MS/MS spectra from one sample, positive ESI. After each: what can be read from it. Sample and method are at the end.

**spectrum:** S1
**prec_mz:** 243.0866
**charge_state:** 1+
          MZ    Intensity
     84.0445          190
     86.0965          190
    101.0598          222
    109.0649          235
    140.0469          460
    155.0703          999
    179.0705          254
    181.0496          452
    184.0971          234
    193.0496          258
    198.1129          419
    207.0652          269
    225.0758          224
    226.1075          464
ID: Losses from the precursor: H2O to 225.0758, 2 H2O to 207.0652, CH2O2 + H2O to 179.0705. Low-mass fragments fit 155.0703 C8H11O3+, 109.0649 C7H9O+, 101.0598 C5H9O2+, 84.0445 C4H6NO+. Commonly read as 84.0445 (glutamate or glutamine fragment), though other structures fit. No confident formula. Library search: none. Retention time: 1.3 min.

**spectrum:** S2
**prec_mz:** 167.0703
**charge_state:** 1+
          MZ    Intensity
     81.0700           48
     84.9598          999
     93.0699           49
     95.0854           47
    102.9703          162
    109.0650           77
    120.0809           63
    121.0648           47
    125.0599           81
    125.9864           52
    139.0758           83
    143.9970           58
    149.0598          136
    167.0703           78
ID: Likely formula C9H10O3 ([M+H]+, ion C9H11O3+). Much of the strong signal is not assigned to this ion. Retention time: 1.1 min.

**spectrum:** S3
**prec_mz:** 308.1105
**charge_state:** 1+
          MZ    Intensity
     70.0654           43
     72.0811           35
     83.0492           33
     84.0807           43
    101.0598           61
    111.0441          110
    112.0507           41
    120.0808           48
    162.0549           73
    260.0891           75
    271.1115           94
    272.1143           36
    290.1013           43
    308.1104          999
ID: Losses from the precursor: H2O to 290.1013. Low-mass fragments fit 120.0808 C8H10N+, 112.0507 C4H6N3O+, 111.0441 C6H7O2+, 101.0598 C5H9O2+, 84.0807 C5H10N+, 83.0492 C5H7O+, 72.0811 C4H10N+, 70.0654 C4H8N+. Commonly read as 120.0808 (phenylalanine immonium), 84.0807 (lysine or pipecolate immonium), 70.0654 (proline immonium), though other structures fit. No confident formula. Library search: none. Retention time: 1.2 min.

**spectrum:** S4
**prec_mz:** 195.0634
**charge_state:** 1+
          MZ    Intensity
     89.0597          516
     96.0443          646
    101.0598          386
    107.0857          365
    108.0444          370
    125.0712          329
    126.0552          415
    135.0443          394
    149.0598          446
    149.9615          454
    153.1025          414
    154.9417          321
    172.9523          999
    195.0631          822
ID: Tentative composition C8H12NaO4+. Another ion of the same compound would help confirm this. Much of the strong signal is not assigned to this ion. Retention time: 1.4 min.

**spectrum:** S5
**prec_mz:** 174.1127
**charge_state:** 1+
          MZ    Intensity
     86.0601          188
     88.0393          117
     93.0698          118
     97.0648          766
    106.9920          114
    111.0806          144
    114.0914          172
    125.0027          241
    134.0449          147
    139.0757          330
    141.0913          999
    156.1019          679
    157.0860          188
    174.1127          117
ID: Composition C8H16NO3+; not identified further. Retention time: 1.2 min.
Fragment ions: 86.0601 C4H8NO+ (C4H8O2 lost); 88.0393 C3H6NO2+ (C5H10O lost); 93.0698 C7H9+ (CH7NO3 lost); 97.0648 C6H9O+ (C2H7NO2 lost); 111.0806 C7H11O+ (CH5NO2 lost); 114.0914 C6H12NO+ (C2H4O2 lost); 139.0757 C8H11O2+ (H2O + NH3 lost); 156.1019 C8H14NO2+ (H2O lost); 157.0860 C8H13O3+ (NH3 lost); 174.1127 C8H16NO3+ precursor

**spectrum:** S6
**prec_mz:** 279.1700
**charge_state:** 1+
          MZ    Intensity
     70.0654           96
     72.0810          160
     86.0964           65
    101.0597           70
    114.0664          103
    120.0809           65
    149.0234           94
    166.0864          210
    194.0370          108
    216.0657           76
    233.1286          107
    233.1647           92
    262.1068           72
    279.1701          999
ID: Tentative composition C15H23N2O3+. Retention time: 1.3 min.
Fragment ions: 70.0654 C4H8N+; 72.0810 C4H10N+; 86.0964 C5H12N+ (C10H11NO3 lost); 101.0597 C5H9O2+ (C10H14N2O lost); 120.0809 C8H10N+ (C7H13NO3 lost); 149.0234 C8H5O3+ (C7H18N2 lost); 166.0864 C9H12NO2+ (C6H11NO lost); 233.1286 C13H17N2O2+ (C2H6O lost); 233.1647 C14H21N2O+ (CH2O2 lost); 279.1701 C15H23N2O3+ precursor

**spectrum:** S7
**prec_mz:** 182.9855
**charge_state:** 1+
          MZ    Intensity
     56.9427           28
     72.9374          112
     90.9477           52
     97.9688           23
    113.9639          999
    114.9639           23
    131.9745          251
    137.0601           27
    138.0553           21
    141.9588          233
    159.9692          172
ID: Reads as inorganic or metal-containing ion. Retention time: 1.1 min.

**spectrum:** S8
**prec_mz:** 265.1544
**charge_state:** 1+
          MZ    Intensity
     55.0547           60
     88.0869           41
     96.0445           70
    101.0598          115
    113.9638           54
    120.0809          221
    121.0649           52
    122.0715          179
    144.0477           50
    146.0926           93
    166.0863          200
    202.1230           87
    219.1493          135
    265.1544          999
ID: Likely formula C14H20N2O3 ([M+H]+, ion C14H21N2O3+). Retention time: 1.1 min.
Fragment ions: 55.0547 C4H7+; 96.0445 C5H6NO+ (C9H15NO2 lost); 101.0598 C5H9O2+ (C9H12N2O lost); 120.0809 C8H10N+ (C6H11NO3 lost); 121.0649 C8H9O+ (C6H12N2O2 lost); 166.0863 C9H12NO2+ (C5H9NO lost); 202.1230 C13H16NO+ (CH5NO2 lost); 219.1493 C13H19N2O+ (CH2O2 lost); 265.1544 C14H21N2O3+ precursor
Chance of each structure for C14H20N2O3 [M+H]+: 2-(5-aminopentanoylamino)-3-phenylpropanoic acid, NCCCCC(=O)NC(Cc1ccccc1)C(=O)O, p=0.28; Valylphenylalanine, CC(C)C(N)C(=O)NC(Cc1ccccc1)C(=O)O, p=0.06; CC(C)C(NC(=O)CNCc1ccccc1)C(=O)O, p=0.03; something else, p=0.63

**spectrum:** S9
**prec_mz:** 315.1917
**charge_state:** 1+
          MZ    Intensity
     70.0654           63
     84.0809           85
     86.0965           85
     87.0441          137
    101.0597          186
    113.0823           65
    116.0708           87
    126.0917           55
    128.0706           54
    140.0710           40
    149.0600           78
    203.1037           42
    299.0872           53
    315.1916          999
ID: Low-mass fragments fit 140.0710 C7H10NO2+, 128.0706 C6H10NO2+, 126.0917 C7H12NO+, 116.0708 C5H10NO2+, 113.0823 C4H9N4+, 101.0597 C5H9O2+, 87.0441 C4H7O2+, 86.0965 C5H12N+, 84.0809 C5H10N+, 70.0654 C4H8N+. Commonly read as 86.0965 (leucine or isoleucine immonium), 84.0809 (lysine or pipecolate immonium), 70.0654 (proline immonium), though other structures fit. Candidate ion formulas, none certain: C15H27N2O5+ (78% of fragment height). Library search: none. Retention time: 1.2 min.

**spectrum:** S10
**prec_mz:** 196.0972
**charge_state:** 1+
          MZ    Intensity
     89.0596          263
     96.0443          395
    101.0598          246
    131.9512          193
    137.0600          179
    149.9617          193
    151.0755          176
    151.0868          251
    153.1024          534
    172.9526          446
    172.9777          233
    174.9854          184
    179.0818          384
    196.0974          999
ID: Tentative composition C10H14NO3+. This scan alone may not settle the call. Retention time: 1.3 min.

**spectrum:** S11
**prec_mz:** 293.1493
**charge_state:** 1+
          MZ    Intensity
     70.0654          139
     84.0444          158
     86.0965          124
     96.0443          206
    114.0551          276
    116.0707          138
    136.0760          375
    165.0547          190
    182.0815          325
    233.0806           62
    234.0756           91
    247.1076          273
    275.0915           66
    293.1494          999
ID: Tentative composition C15H21N2O4+. Class: Carboxylic acids and derivatives. This scan alone may not settle the call. Retention time: 1.3 min.
Fragment ions: 70.0654 C4H8N+; 84.0444 C4H6NO+; 86.0965 C5H12N+; 96.0443 C5H6NO+ (C10H15NO3 lost); 114.0551 C5H8NO2+ (C10H13NO2 lost); 116.0707 C5H10NO2+ (C10H11NO2 lost); 136.0760 C8H10NO+ (C7H11NO3 lost); 165.0547 C9H9O3+ (C6H12N2O lost); 182.0815 C9H12NO3+ (C6H9NO lost); 233.0806 C13H13O4+ (C2H8N2 lost); 234.0756 C12H12NO4+ (C3H9N lost); 247.1076 C13H15N2O3+ (C2H6O lost); 293.1494 C15H21N2O4+ precursor

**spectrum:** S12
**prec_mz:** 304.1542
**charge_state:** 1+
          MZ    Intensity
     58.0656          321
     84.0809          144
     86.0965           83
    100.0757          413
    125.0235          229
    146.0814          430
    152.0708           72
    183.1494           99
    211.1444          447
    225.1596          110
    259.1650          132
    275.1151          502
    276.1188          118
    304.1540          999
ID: Tentative composition C17H22NO4+. Retention time: 1.1 min.
Fragment ions: 58.0656 C3H8N+; 84.0809 C5H10N+; 86.0965 C5H12N+; 100.0757 C5H10NO+; 125.0235 C6H5O3+ (C11H17NO lost); 146.0814 C6H12NO3+ (C11H10O lost); 152.0708 C8H10NO2+ (C9H12O2 lost); 275.1151 C15H17NO4+•; 304.1540 C17H22NO4+ precursor

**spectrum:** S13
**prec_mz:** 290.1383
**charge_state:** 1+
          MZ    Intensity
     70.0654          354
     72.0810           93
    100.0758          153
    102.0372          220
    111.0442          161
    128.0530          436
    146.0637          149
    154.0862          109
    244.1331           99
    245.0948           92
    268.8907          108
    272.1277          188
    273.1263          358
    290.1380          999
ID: Tentative composition C16H20NO4+. Retention time: 1.4 min.
Fragment ions: 70.0654 C4H8N+; 72.0810 C4H10N+; 100.0758 C5H10NO+ (C11H10O3 lost); 111.0442 C6H7O2+ (C10H13NO2 lost); 154.0862 C8H12NO2+ (C8H8O2 lost); 244.1331 C15H18NO2+ (CH2O2 lost); 272.1277 C16H18NO3+ (H2O lost); 290.1380 C16H20NO4+ precursor

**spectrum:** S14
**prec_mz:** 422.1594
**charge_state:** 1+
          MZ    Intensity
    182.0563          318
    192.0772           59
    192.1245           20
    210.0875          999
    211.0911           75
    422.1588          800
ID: Tentatively O=c1n(CCCN2CCN(c3ccc(O)c(Cl)c3)CC2)nc2n1C=CC(O)C2O (C19H24ClN5O4, [M+H]+). Class: Diazinanes. Retention time: 1.3 min.
Fragment ions: 182.0563 C7H8N3O3+; 192.0772 C9H10N3O2+; 210.0875 C9H12N3O3+; 422.1588 C19H25ClN5O4+ precursor
Chance of each structure for C19H24ClN5O4 [M+H]+: O=c1n(CCCN2CCN(c3ccc(O)c(Cl)c3)CC2)nc2n1C=CC(O)C2O, p=0.50; something else, p=0.50

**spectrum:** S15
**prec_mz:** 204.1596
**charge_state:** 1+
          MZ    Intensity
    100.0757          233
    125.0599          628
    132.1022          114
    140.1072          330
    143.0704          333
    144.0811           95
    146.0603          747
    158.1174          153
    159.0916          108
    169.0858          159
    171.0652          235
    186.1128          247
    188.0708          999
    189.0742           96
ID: Composition C10H22NO3+; not identified further. This scan alone may not settle the call. Much of the strong signal is not assigned to this ion. Retention time: 1.2 min.

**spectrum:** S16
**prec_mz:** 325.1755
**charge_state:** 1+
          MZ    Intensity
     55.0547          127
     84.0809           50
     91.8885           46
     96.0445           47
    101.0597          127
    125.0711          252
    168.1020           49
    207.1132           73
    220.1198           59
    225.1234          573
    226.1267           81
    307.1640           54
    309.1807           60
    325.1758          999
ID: Tentative composition C16H25N2O5+. The call may need more than this one scan. Retention time: 1.4 min.
Fragment ions: 55.0547 C4H7+; 84.0809 C5H10N+; 96.0445 C5H6NO+; 101.0597 C5H9O2+; 125.0711 C6H9N2O+; 168.1020 C9H14NO2+ (C7H11NO3 lost); 207.1132 C11H15N2O2+ (C5H10O3 lost); 220.1198 C12H16N2O2+•; 225.1234 C11H17N2O3+ (C5H8O2 lost); 307.1640 C16H23N2O4+ (H2O lost); 325.1758 C16H25N2O5+ precursor

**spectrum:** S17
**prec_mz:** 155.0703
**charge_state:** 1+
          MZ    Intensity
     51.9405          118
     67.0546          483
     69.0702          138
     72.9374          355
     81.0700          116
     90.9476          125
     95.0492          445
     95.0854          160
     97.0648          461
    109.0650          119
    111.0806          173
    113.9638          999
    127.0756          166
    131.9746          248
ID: Composition C8H11O3+; not identified further. Retention time: 1.3 min.
Fragment ions: 67.0546 C5H7+ (C3H4O3 lost); 69.0702 C5H9+ (C3H2O3 lost); 81.0700 C6H9+ (C2H2O3 lost); 95.0492 C6H7O+ (C2H4O2 lost); 97.0648 C6H9O+ (C2H2O2 lost); 109.0650 C7H9O+ (CH2O2 lost); 111.0806 C7H11O+ (CO2 lost); 127.0756 C7H11O2+ (CO lost)

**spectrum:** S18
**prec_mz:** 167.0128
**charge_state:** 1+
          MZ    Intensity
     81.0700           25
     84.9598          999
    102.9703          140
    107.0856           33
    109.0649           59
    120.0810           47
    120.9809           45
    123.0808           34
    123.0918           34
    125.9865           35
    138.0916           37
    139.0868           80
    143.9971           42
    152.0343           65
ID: Reads as inorganic or metal-containing ion. Retention time: 1.3 min.

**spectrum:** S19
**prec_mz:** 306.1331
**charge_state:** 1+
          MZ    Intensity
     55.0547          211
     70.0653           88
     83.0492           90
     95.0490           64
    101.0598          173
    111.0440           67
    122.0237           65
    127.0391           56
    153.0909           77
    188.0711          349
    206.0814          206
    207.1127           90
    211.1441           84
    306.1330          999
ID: Tentative composition C16H20NO5+. Retention time: 1.5 min.
Fragment ions: 55.0547 C4H7+; 70.0653 C4H8N+; 83.0492 C5H7O+; 95.0490 C6H7O+; 101.0598 C5H9O2+; 111.0440 C6H7O2+ (C10H13NO3 lost); 122.0237 C6H4NO2+ (C10H16O3 lost); 127.0391 C6H7O3+ (C10H13NO2 lost); 153.0909 C9H13O2+ (C7H7NO3 lost); 188.0711 C11H10NO2+ (C5H10O3 lost); 206.0814 C11H12NO3+ (C5H8O2 lost); 306.1330 C16H20NO5+ precursor

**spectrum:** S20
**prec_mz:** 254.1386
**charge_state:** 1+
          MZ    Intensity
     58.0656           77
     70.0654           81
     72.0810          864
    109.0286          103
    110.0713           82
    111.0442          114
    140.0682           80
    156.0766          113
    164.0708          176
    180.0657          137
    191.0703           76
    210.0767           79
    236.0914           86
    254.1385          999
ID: Likely formula C13H19NO4 ([M+H]+, ion C13H20NO4+). Retention time: 1.3 min.
Fragment ions: 58.0656 C3H8N+ (C10H12O4 lost); 70.0654 C4H8N+ (C9H12O4 lost); 72.0810 C4H10N+ (C9H10O4 lost); 109.0286 C6H5O2+ (C7H15NO2 lost); 111.0442 C6H7O2+ (C7H13NO2 lost); 164.0708 C9H10NO2+ (C4H10O2 lost); 180.0657 C9H10NO3+ (C4H10O lost); 191.0703 C11H11O3+ (C2H9NO lost); 210.0767 C10H12NO4+ (C3H8 lost); 254.1385 C13H20NO4+ precursor

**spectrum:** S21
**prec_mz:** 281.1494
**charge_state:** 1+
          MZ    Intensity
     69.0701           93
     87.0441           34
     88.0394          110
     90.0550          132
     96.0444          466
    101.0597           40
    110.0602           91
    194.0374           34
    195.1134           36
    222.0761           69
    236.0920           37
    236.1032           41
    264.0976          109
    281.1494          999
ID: Likely formula C14H20N2O4 ([M+H]+, ion C14H21N2O4+). Retention time: 1.5 min.
Fragment ions: 69.0701 C5H9+; 87.0441 C4H7O2+ (C10H14N2O2 lost); 88.0394 C3H6NO2+ (C11H15NO2 lost); 90.0550 C3H8NO2+ (C11H13NO2 lost); 96.0444 C5H6NO+ (C9H15NO3 lost); 101.0597 C5H9O2+ (C9H12N2O2 lost); 110.0602 C6H8NO+ (C8H13NO3 lost); 195.1134 C10H15N2O2+ (C4H6O2 lost); 222.0761 C11H12NO4+ (C3H9N lost); 236.0920 C12H14NO4+ (C2H7N lost); 281.1494 C14H21N2O4+ precursor

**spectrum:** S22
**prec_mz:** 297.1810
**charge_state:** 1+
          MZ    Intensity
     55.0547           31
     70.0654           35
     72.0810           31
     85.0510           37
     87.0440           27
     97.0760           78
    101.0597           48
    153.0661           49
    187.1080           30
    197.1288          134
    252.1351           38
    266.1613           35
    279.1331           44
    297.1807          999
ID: Tentative composition C15H25N2O4+. Retention time: 1.4 min.
Fragment ions: 55.0547 C4H7+; 70.0654 C4H8N+; 72.0810 C4H10N+; 87.0440 C4H7O2+; 97.0760 C5H9N2+; 101.0597 C5H9O2+ (C10H16N2O2 lost); 153.0661 C7H9N2O2+ (C8H16O2 lost); 187.1080 C8H15N2O3+ (C7H10O lost); 197.1288 C10H17N2O2+ (C5H8O2 lost); 252.1351 C14H20O4+•; 297.1807 C15H25N2O4+ precursor

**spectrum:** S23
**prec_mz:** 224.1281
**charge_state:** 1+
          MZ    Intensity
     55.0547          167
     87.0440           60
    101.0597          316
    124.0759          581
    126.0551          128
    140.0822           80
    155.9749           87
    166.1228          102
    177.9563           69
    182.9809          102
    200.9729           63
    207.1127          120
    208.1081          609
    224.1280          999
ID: Tentative composition C12H18NO3+. Retention time: 1.1 min.
Fragment ions: 55.0547 C4H7+ (C8H11NO3 lost); 87.0440 C4H7O2+ (C8H11NO lost); 101.0597 C5H9O2+ (C7H9NO lost); 124.0759 C7H10NO+ (C5H8O2 lost); 126.0551 C6H8NO2+ (C6H10O lost); 166.1228 C10H16NO+ (C2H2O2 lost); 224.1280 C12H18NO3+ precursor

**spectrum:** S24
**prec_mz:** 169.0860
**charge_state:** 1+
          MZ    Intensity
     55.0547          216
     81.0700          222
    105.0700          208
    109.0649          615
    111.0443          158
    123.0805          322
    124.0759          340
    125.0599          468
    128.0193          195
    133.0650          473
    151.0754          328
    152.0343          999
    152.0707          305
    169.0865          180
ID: Likely formula C9H12O3 ([M+H]+, ion C9H13O3+). Retention time: 1.3 min.
Fragment ions: 55.0547 C4H7+ (C5H6O3 lost); 81.0700 C6H9+ (C3H4O3 lost); 105.0700 C8H9+ (CH2O2 + H2O lost); 109.0649 C7H9O+ (C2H4O2 lost); 111.0443 C6H7O2+ (C3H6O lost); 123.0805 C8H11O+ (CH2O2 lost); 125.0599 C7H9O2+ (C2H4O lost); 133.0650 C9H9O+ (2 H2O lost); 151.0754 C9H11O2+ (H2O lost); 169.0865 C9H13O3+ precursor

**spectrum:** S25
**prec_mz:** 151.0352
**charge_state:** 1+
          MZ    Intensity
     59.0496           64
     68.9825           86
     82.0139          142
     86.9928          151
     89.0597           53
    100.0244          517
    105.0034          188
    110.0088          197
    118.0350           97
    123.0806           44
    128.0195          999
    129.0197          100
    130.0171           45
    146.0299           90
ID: Reads as magnesium adduct ion (MgC5H7N2O2+). Retention time: 1.1 min.

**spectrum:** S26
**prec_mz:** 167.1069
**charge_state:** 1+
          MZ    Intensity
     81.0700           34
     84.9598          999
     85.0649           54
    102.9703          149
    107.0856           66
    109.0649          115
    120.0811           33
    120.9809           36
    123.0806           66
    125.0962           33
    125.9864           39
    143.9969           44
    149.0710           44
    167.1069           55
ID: Likely formula C10H14O2 ([M+H]+, ion C10H15O2+). Much of the strong signal is not assigned to this ion. Retention time: 1.4 min.

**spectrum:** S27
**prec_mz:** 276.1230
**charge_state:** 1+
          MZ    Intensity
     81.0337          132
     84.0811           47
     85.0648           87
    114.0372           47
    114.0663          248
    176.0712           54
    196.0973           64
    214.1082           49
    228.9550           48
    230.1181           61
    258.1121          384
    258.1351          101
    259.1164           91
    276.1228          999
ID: Tentative composition C15H18NO4+. Retention time: 1.4 min.

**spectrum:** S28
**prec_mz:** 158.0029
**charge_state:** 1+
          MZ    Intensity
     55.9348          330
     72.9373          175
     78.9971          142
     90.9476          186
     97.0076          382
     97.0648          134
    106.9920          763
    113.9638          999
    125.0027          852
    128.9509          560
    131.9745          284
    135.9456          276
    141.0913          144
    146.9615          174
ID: Reads as iron adduct ion (FeC5H10O2+). Retention time: 1.4 min.

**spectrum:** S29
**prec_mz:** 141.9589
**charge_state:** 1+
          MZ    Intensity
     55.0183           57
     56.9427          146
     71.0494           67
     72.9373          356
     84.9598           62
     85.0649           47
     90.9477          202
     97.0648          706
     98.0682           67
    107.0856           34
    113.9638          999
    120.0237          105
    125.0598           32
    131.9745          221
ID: Reads as iron adduct ion (FeC3H4NO2+). Retention time: 1.2 min.

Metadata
Organism: Homo sapiens
MS platform: Q Exactive
Preparation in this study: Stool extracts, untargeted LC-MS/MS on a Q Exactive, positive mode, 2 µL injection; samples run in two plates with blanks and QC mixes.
Method: positive mode, Q Exactive
Clinical group: schizophrenia
Material: stool
Dataset: Schizophrenia and aging study
